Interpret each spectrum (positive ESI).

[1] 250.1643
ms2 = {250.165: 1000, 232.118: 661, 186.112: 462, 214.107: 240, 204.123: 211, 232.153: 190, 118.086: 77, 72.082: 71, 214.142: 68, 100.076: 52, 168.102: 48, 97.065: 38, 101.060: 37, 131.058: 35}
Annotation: Best ion formula, uncertain: C11H24NO5+. Another ion of the same compound would help confirm this. RT = 2.9 min

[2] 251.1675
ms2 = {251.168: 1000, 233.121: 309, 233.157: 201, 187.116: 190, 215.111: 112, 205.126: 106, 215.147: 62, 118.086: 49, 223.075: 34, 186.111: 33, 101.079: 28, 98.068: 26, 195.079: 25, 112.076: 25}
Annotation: Precursor loses H2O to 233.157, 2 H2O to 215.147, C2H6O to 205.126. No confident formula. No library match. RT = 2.9 min

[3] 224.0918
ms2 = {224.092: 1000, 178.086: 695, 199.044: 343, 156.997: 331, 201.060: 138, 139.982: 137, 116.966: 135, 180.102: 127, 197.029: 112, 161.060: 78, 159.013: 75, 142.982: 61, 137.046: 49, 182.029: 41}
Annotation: C11H14NO4+; most likely C11H13NO4 as [M+H]+. No structure assigned. RT = 3.0 min

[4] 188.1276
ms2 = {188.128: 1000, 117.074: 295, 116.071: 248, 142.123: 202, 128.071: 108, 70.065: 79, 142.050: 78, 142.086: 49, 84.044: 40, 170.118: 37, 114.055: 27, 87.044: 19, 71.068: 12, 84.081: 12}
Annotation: C9H18NO3+; most likely C9H17NO3 as [M+H]+. No structure assigned. Class: Carboxylic acids and derivatives. Estimated probability 0.96. RT = 3.0 min.
Ranked candidates for C9H17NO3 [M+H]+: 1-(2-hydroxybutyl)pyrrolidine-2-carboxylic acid, CCC(O)CN1CCCC1C(=O)O 32% | 1-(3-hydroxybutan-2-yl)pyrrolidine-2-carboxylic acid, CC(O)C(C)N1CCCC1C(=O)O 23% | 1-(3-hydroxybutyl)pyrrolidine-2-carboxylic acid, CC(O)CCN1CCCC1C(=O)O 5% | 1-(3-hydroxy-2-methylpropyl)pyrrolidine-2-carboxylic acid, CC(CO)CN1CCCC1C(=O)O 4% | something else 36%
Peak assignments: 70.065 C4H8N+ | 84.044 C4H6NO+ | 87.044 C4H7O2+ | 114.055 C5H8NO2+ (loss of C4H10O) | 116.071 C5H10NO2+ (loss of C4H8O) | 128.071 C6H10NO2+ (loss of C3H8O) | 142.086 C7H12NO2+ (loss of C2H6O) | 142.123 C8H16NO+ (loss of CH2O2) | 170.118 C9H16NO2+ (loss of H2O) | 188.128 C9H18NO3+ (precursor)

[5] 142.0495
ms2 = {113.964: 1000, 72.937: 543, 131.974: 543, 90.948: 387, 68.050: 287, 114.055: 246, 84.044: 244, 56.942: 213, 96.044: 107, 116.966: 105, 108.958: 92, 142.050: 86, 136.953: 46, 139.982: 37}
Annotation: Composition C6H8NO3+; not identified further. Another ion of the same compound would help confirm this. Some main peaks are unassigned, so the spectrum may be mixed. RT = 3.0 min

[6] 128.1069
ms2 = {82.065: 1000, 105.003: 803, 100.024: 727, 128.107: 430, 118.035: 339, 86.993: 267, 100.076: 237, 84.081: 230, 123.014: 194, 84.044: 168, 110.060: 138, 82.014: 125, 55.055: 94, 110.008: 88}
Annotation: Composition C7H14NO+; not identified further. RT = 3.1 min

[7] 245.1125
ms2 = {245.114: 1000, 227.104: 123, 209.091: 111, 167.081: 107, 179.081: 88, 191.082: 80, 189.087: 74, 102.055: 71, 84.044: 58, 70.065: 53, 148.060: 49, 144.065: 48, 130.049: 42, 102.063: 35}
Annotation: C10H17N2O5+; most likely C10H16N2O5 as [M+H]+. No structure assigned. Estimated probability 0.92. RT = 3.1 min.
Ranked candidates for C10H16N2O5 [M+H]+: OCC(O)Cc1cnc(C(O)C(O)CO)cn1 6% | 1-[6-(3,3-dihydroxypropyl)pyrazin-2-yl]propane-1,2,3-triol, OCC(O)C(O)c1cncc(CCC(O)O)n1 5% | something else 89%
Peak assignments: 70.065 C4H8N+ | 84.044 C4H6NO+ | 102.055 C4H8NO2+ | 130.049 C5H8NO3+ | 144.065 C6H10NO3+ | 148.060 C5H10NO4+ (loss of C5H7NO) | 167.081 C8H11N2O2+ (loss of C2H6O3) | 179.081 C9H11N2O2+ (loss of CH6O3) | 189.087 C7H13N2O4+ (loss of C3H4O) | 191.082 C10H11N2O2+ (loss of 3 H2O) | 209.091 C10H13N2O3+ (loss of 2 H2O) | 245.114 C10H17N2O5+ (precursor)

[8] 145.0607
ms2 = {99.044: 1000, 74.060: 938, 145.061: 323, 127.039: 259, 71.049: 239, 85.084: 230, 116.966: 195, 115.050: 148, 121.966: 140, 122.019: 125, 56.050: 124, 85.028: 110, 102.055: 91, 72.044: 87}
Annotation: C5H9N2O3+; most likely C5H8N2O3 as [M+H]+. No structure assigned. RT = 3.1 min

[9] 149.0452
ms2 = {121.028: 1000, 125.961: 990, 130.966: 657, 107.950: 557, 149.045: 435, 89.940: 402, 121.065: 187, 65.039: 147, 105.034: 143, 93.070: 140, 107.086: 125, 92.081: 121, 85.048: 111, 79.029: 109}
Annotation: Small ions: 79.029 C4H3N2+. No confident formula. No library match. RT = 3.2 min

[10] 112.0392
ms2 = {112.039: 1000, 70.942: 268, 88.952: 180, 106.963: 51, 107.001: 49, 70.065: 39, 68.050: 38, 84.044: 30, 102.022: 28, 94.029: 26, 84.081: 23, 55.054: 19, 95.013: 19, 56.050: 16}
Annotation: C5H6NO2+; most likely C5H5NO2 as [M+H]+. No structure assigned. RT = 3.2 min

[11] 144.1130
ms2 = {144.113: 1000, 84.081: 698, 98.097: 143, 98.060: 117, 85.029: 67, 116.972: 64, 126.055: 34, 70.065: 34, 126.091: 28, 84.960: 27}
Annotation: C6H14N3O+; most likely C6H13N3O as [M+H]+. No structure assigned. Estimated probability 0.72. RT = 3.2 min.
Peak assignments: 70.065 C4H8N+ (loss of C2H6N2O) | 84.081 C5H10N+ (loss of CH4N2O) | 98.060 C5H8NO+ (loss of CH6N2) | 144.113 C6H14N3O+ (precursor)

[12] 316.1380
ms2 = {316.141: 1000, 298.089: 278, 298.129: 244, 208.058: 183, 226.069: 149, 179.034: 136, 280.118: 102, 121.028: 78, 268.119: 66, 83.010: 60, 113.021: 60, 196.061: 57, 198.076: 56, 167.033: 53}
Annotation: Precursor loses H2O to 298.129, 2 H2O to 280.118. No confident formula. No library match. RT = 3.2 min

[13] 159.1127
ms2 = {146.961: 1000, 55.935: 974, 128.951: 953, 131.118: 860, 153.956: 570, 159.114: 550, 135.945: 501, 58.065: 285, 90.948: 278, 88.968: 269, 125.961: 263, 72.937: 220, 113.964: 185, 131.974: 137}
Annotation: Best ion formula, uncertain: C7H15N2O2+. Another ion of the same compound would help confirm this. RT = 3.3 min

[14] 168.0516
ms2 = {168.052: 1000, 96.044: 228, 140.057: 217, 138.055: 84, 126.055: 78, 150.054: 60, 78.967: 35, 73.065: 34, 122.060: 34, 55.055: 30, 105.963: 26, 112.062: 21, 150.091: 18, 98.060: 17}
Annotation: C5H6N5O2+; most likely C5H5N5O2 as [M+H]+. No structure assigned. RT = 3.3 min

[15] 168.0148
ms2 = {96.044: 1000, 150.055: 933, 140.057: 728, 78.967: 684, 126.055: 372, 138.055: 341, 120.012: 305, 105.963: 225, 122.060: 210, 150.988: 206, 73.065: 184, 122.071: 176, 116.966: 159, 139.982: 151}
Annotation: Best ion formula, uncertain: C4H10NO2S2+. This spectrum alone may not be enough to confirm it. RT = 3.4 min

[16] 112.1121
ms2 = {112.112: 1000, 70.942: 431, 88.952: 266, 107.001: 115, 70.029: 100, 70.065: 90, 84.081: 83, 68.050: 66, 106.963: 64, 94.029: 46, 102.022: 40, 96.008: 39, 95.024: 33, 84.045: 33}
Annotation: Composition C7H14N+; not identified further. RT = 3.4 min

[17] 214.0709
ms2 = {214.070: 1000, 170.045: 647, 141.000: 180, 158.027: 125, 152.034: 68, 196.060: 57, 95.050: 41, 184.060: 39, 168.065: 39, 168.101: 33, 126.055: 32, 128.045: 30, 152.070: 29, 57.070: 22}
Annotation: C9H12NO5+; most likely C9H11NO5 as [M+H]+. No structure assigned. Estimated probability 0.70. RT = 3.4 min.
Peak assignments: 95.050 C6H7O+ | 126.055 C6H8NO2+ (loss of C3H4O3) | 152.034 C7H6NO3+ (loss of C2H6O2) | 152.070 C8H10NO2+ (loss of CH2O3) | 168.065 C8H10NO3+ (loss of CH2O2) | 170.045 C7H8NO4+ (loss of C2H4O) | 184.060 C8H10NO4+ (loss of CH2O) | 196.060 C9H10NO4+ (loss of H2O) | 214.070 C9H12NO5+ (precursor)

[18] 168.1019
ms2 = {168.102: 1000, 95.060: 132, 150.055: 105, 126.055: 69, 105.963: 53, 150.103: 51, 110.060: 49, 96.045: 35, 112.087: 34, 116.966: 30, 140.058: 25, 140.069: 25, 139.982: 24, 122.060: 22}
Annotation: Composition C9H14NO2+; not identified further. Possibly formed in the source. RT = 3.6 min

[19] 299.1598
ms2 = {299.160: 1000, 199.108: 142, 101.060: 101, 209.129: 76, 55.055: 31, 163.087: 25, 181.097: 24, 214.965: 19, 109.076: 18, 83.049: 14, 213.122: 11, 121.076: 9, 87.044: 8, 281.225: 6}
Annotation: Tentative formulas, best first: C14H23N2O5+ (86% of fragment height). If right, neutral C14H22N2O5, [M+H]+. Assuming C14H23N2O5+: fragment formulas: 209.129 C11H17N2O2+, 199.108 C9H15N2O3+, 181.097 C9H13N2O2+, 163.087 C9H11N2O+, 121.076 C7H9N2+, 109.076 C6H9N2+, 101.060 C5H9O2+, 87.044 C4H7O2+, 83.049 C5H7O+, 55.055 C4H7+. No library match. RT = 3.6 min

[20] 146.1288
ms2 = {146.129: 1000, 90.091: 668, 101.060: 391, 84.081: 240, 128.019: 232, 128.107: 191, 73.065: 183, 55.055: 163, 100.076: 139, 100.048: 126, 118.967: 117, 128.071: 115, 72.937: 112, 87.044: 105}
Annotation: C6H16N3O+; most likely C6H15N3O as [M+H]+. No structure assigned. RT = 3.6 min

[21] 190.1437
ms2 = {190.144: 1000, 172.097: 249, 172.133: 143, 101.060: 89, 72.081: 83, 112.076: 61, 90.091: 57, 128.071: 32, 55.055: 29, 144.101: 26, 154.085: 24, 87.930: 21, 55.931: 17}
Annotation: C9H20NO3+; most likely C9H19NO3 as [M+H]+. No structure assigned. Estimated probability 0.71. RT = 3.6 min.
Peak assignments: 55.055 C4H7+ | 72.081 C4H10N+ | 90.091 C4H12NO+ | 101.060 C5H9O2+ (loss of C4H11NO) | 112.076 C6H10NO+ (loss of C3H10O2) | 128.071 C6H10NO2+ (loss of C3H10O) | 144.101 C7H14NO2+ (loss of C2H6O) | 172.133 C9H18NO2+ (loss of H2O) | 190.144 C9H20NO3+ (precursor)

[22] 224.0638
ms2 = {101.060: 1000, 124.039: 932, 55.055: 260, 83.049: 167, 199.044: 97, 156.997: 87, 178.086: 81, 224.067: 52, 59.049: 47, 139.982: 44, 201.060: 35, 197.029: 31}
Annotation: Best ion formula, uncertain: C7H11N3NaO4+. Another ion of the same compound would help confirm this. Estimated probability 0.72. RT = 3.7 min.
Peak assignments: 55.055 C4H7+ | 59.049 C3H7O+ | 83.049 C5H7O+ | 101.060 C5H9O2+ | 124.039 C6H6NO2+

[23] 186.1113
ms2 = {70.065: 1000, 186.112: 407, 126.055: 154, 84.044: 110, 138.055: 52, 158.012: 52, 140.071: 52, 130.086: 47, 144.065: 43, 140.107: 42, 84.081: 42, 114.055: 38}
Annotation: C9H16NO3+; most likely C9H15NO3 as [M+H]+. No structure assigned. Estimated probability 0.86. RT = 3.8 min.
Peak assignments: 70.065 C4H8N+ | 84.044 C4H6NO+ | 84.081 C5H10N+ | 126.055 C6H8NO2+ (loss of C3H8O) | 130.086 C6H12NO2+ (loss of C3H4O) | 138.055 C7H8NO2+ (loss of C2H8O) | 140.071 C7H10NO2+ (loss of C2H6O) | 140.107 C8H14NO+ (loss of CH2O2) | 144.065 C6H10NO3+ (loss of C3H6) | 186.112 C9H16NO3+ (precursor)

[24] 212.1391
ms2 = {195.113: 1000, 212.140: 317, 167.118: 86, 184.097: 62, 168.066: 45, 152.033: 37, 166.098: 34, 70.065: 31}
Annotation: Composition C10H18N3O2+; not identified further. This scan alone may not settle the call. Estimated probability 0.97. RT = 3.8 min.
Ranked candidates: O=C1C2CCCN2C(=O)C2CCCN12 as [M+NH4]+ 15% | NCCCC1NC(=O)C2CCCN2C1=O as [M+H]+ 4% | something else 81%
Peak assignments: 167.118 C9H15N2O+ (loss of CH3NO) | 195.113 C10H15N2O2+ (loss of NH3) | 212.140 C10H18N3O2+ (precursor)

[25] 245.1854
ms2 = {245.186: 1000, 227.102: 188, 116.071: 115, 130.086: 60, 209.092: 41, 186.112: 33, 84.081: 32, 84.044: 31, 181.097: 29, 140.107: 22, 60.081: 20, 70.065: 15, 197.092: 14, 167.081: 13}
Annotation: Precursor loses C3H9N to 186.112. Small ions: 140.107 C8H14NO+, 130.086 C6H12NO2+, 116.071 C5H10NO2+, 84.081 C5H10N+, 84.044 C4H6NO+, 70.065 C4H8N+, 60.081 C3H10N+. Often a marker: 84.081 (lysine or pipecolate immonium), 84.044 (glutamate or glutamine fragment); isomers are possible. No confident formula. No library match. RT = 3.9 min

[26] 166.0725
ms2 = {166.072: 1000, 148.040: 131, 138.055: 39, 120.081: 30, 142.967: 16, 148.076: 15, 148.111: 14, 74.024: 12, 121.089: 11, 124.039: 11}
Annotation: Small ions: 138.055 C7H8NO2+, 124.039 C6H6NO2+, 120.081 C8H10N+, 74.024 C2H4NO2+. Often a marker: 120.081 (phenylalanine immonium); isomers are possible. No confident formula. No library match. RT = 3.9 min

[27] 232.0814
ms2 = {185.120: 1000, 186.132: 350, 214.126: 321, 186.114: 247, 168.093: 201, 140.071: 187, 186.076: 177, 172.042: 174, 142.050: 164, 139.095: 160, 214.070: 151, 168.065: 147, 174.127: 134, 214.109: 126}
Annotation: Composition C9H14NO6+; not identified further. Another ion of the same compound would help confirm this. Some main peaks are unassigned, so the spectrum may be mixed. RT = 4.0 min

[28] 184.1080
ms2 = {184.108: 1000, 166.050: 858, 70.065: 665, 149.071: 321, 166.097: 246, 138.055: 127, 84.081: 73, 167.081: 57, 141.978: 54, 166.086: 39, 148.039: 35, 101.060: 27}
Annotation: Composition C8H14N3O2+; not identified further. Estimated probability 1.00. RT = 4.0 min.
Peak assignments: 70.065 C4H8N+ | 84.081 C5H10N+ | 138.055 C7H8NO2+ (loss of CH6N2) | 149.071 C8H9N2O+ (loss of H2O + NH3) | 166.097 C8H12N3O+ (loss of H2O) | 167.081 C8H11N2O2+ (loss of NH3) | 184.108 C8H14N3O2+ (precursor)

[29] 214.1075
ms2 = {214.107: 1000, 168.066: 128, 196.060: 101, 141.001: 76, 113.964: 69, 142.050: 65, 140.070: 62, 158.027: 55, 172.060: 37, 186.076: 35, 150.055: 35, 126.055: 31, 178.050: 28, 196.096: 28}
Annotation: Best ion formula, uncertain: C10H16NO4+. Estimated probability 0.81. RT = 4.1 min.
Peak assignments: 126.055 C6H8NO2+ (loss of C4H8O2) | 140.070 C7H10NO2+ (loss of C3H6O2) | 142.050 C6H8NO3+ (loss of C4H8O) | 150.055 C8H8NO2+ (loss of C2H8O2) | 168.066 C8H10NO3+ (loss of C2H6O) | 172.060 C7H10NO4+ (loss of C3H6) | 186.076 C8H12NO4+ (loss of C2H4) | 196.096 C10H14NO3+ (loss of H2O) | 214.107 C10H16NO4+ (precursor)

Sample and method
Organism or sample type: Homo sapiens
Sample metadata: method: LC-MS/MS positive, data-dependent MS2 setting IE1; material: stool; extract: wet; treatment: vegan diet
Project: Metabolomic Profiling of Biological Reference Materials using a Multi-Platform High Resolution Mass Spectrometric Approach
